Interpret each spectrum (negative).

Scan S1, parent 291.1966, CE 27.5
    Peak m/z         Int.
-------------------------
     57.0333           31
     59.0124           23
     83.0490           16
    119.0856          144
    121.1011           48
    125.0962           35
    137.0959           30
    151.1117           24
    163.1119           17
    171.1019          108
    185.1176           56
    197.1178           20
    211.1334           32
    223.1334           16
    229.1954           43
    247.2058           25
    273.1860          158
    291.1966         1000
Composition C18H27O3-; not identified further.

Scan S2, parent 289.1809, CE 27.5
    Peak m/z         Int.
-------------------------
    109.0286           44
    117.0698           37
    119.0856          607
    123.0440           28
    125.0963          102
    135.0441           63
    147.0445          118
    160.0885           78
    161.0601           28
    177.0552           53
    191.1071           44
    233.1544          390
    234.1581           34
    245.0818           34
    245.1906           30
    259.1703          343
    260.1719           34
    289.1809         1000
Composition C18H25O3-; not identified further. Estimated probability 0.98.
Peak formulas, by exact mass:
  147.0445 = C9H7O2-
  177.0552 = C10H9O3-
  191.1071 = C12H15O2-
  233.1544 = C15H21O2-
  259.1703 = C17H23O2-
  289.1809 = C18H25O3- precursor

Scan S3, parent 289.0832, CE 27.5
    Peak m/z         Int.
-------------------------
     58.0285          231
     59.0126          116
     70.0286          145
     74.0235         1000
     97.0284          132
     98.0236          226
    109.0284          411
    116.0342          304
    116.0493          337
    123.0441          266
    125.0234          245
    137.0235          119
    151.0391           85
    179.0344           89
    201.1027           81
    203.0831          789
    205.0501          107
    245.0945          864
Precursor loses CO2 to 245.0945, C3H2O3 to 203.0831.

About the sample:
Species named by the depositors: Artocarpus heterophyllus
MS platform: Q Exactive
Dataset: Reference metabolome of Artocarpus heterophyllus, several tissues, redundant spectra removed
